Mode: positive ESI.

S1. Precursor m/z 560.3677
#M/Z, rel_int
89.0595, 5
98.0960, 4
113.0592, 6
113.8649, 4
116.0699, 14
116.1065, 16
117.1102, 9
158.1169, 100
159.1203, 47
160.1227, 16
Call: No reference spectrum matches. Formula: undetermined. Low-mass fragments fit 158.1169 C8H16NO2+, 116.1065 C6H14NO+, 116.0699 C5H10NO2+, 113.0592 C6H9O2+, 89.0595 C4H9O2+. RT = 5.2 min

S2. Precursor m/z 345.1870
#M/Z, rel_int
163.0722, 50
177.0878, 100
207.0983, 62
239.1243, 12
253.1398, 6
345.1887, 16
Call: Ion formula probably C15H30NaO7+. A better scan would help confirm this. RT = 5.2 min.
Fragment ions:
- 239.1243 = C11H20NaO4+ (loss of C4H10O3)
- 253.1398 = C12H22NaO4+ (loss of C3H8O3)
- 345.1887 = C15H30NaO7+ precursor

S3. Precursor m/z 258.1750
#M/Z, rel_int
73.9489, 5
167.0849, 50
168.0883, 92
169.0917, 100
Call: Ion formula probably C17H22NO+. The selected precursor is its M+2 isotope peak. RT = 5.3 min

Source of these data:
Acquired on: LTQ Orbitrap Elite
Run type: standard
Material: sea spray aerosol on filter
Data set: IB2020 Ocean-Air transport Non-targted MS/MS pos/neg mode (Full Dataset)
